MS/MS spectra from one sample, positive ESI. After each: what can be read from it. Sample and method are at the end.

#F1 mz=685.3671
[(355.188 | 1.00)(C15H32O7P+) (337.177 | 0.51)(C15H30O6P+) (353.172 | 0.22)(C15H30O7P+) (354.176 | 0.19) (356.191 | 0.19) (338.180 | 0.10) (353.229 | 0.09)]
Assignment: Ion formula probably C28H63O14P2+. Another ion of the same compound would help confirm this. (p = 0.54). RT = 239 s

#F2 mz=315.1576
[(187.075 | 1.00)(C12H11O2+ (loss of C7H12O2)) (315.158 | 0.26)(C19H23O4+ precursor) (269.190 | 0.14) (188.079 | 0.14) (199.075 | 0.09)(C13H11O2+ (loss of C6H12O2)) (269.154 | 0.09)(C18H21O2+ (loss of CH2O2)) (213.091 | 0.07)(C14H13O2+ (loss of C5H10O2)) (213.127 | 0.07)(C15H17O+ (loss of C4H6O3)) (227.143 | 0.06)(C16H19O+ (loss of C3H4O3)) (251.179 | 0.06)]
Assignment: Ion C19H23O4+, likely [M+H]+ of C19H22O4; structure open. (p = 0.89). RT = 248 s.
Ranked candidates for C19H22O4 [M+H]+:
  CC(=O)c1ccc2c(c1)C(=O)CC1C(C)(C(=O)O)CCCC21C (0.43)
  something else (0.57)

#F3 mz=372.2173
[(355.263 | 1.00) (159.117 | 0.44)(C12H15+) (353.247 | 0.36) (327.159 | 0.35)(C20H23O4+ (loss of C2H7N)) (145.101 | 0.30)(C11H13+) (95.086 | 0.26)(C7H11+) (147.117 | 0.26)(C11H15+) (299.164 | 0.25)(C19H23O3+ (loss of C3H7NO)) (161.132 | 0.25)(C12H17+) (109.101 | 0.23)(C8H13+)]
Assignment: Ion formula probably C22H30NO4+. Another ion of the same compound would help confirm this. (p = 0.80). RT = 250 s

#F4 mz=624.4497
[(439.358 | 1.00) (95.085 | 0.50)(C7H11+) (421.345 | 0.48) (207.175 | 0.46)(C14H23O+) (189.164 | 0.41)(C14H21+) (457.368 | 0.39)(C30H49O3+ (loss of C5H13NO5)) (215.180 | 0.38)(C16H23+) (440.359 | 0.37) (201.164 | 0.36)(C15H21+) (177.164 | 0.35)(C13H21+)]
Assignment: Ion C35H62NO8+, likely [M+NH4]+ of C35H58O8; structure open. Likely class: Prenol lipids. (p = 0.99). RT = 269 s.
Ranked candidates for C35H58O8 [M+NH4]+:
  CC1(C)CC2C3=CCC4C5(C)CCC(O)C(C)(CO)C5CCC4(C)C3(C)CCC2(C)C(OC2OCC(O)C(O)C2O)C1O (0.13)
  CC1(C)CC2C3=CCC4C5(C)CCC(O)C(C)(CO)C5CCC4(C)C3(C)CCC2(C)C(O)C1OC1OCC(O)C(O)C1O (0.05)
  something else (0.82)

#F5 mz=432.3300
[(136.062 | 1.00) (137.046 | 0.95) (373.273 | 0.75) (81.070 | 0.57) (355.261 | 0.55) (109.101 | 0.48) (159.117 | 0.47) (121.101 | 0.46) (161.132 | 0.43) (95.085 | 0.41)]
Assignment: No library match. No formula scored well. By mass alone: 161.132 C12H17+, 159.117 C12H15+, 121.101 C9H13+, 109.101 C8H13+, 95.085 C7H11+, 81.070 C6H9+. RT = 273 s

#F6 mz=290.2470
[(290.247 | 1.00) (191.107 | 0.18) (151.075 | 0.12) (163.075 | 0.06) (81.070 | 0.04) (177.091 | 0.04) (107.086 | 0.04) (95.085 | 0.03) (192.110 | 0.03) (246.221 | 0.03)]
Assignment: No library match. No formula scored well. By mass alone: 107.086 C8H11+, 95.085 C7H11+, 81.070 C6H9+. RT = 274 s

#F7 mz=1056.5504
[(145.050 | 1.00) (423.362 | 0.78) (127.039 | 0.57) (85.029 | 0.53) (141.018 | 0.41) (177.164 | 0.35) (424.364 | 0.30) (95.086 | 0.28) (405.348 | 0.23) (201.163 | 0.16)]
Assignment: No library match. No formula scored well. By mass alone: 95.086 C7H11+, 85.029 C4H5O2+. RT = 277 s

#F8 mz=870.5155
[(127.039 | 1.00)(C6H7O3+) (109.028 | 0.77)(C6H5O2+) (247.081 | 0.40)(C10H15O7+) (85.029 | 0.39)(C4H5O2+) (187.060 | 0.33)(C8H11O5+) (97.028 | 0.30)(C5H5O2+) (105.018 | 0.21)(C3H5O4+) (169.049 | 0.18)(C8H9O4+) (413.267 | 0.15)(C26H37O4+) (145.050 | 0.15)(C6H9O4+)]
Assignment: Ion C45H76NO15+, likely [M+NH4]+ of C45H72O15; structure open. This scan alone may not settle the call. (p = 0.81). RT = 283 s

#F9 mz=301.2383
[(251.200 | 1.00)(C16H27O2+ (loss of CH6O2)) (255.210 | 0.84) (109.101 | 0.84)(C8H13+ (loss of C9H20O4)) (95.085 | 0.60)(C7H11+) (81.070 | 0.55)(C6H9+) (123.117 | 0.35)(C9H15+ (loss of C8H18O4)) (133.101 | 0.34)(C10H13+ (loss of C7H20O4)) (67.055 | 0.31)(C5H7+) (121.101 | 0.31)(C9H13+ (loss of C8H20O4)) (233.190 | 0.29)(C16H25O+ (loss of CH8O3))]
Assignment: Ion formula probably C17H33O4+. This scan alone may not settle the call. (p = 0.67). RT = 289 s.
Ranked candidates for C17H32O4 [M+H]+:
  methyl 16-hydroxy-9-oxohexadecanoate, COC(=O)CCCCCCCC(=O)CCCCCCCO (0.31)
  methyl 16-hydroxy-8-oxohexadecanoate, COC(=O)CCCCCCC(=O)CCCCCCCCO (0.03)
  something else (0.66)

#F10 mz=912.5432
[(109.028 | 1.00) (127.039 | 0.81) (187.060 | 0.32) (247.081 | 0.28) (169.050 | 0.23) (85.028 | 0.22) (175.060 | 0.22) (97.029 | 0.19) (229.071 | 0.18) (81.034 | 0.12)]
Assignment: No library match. No formula scored well. By mass alone: 97.029 C5H5O2+, 85.028 C4H5O2+, 81.034 C5H5O+. RT = 296 s

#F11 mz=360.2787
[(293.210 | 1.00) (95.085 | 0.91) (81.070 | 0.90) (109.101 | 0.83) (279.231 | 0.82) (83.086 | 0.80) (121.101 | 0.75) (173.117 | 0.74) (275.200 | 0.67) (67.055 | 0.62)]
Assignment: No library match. No formula scored well. By mass alone: 121.101 C9H13+, 109.101 C8H13+, 95.085 C7H11+, 83.086 C6H11+, 81.070 C6H9+, 67.055 C5H7+. RT = 306 s

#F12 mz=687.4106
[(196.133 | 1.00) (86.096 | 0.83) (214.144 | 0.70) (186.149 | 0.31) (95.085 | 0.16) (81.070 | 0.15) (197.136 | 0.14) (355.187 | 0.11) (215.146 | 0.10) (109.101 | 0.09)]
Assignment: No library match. No formula scored well. By mass alone: 109.101 C8H13+, 95.085 C7H11+, 86.096 C5H12N+, 81.070 C6H9+. Possible markers: 86.096 (leucine or isoleucine immonium). RT = 309 s

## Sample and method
Species: Mus musculus
MS platform: Q Exactive
Preparation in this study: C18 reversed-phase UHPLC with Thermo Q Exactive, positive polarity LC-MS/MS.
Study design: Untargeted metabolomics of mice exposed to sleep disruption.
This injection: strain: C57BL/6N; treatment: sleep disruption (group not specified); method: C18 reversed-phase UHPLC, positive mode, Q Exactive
Study: ONR MouseStudy
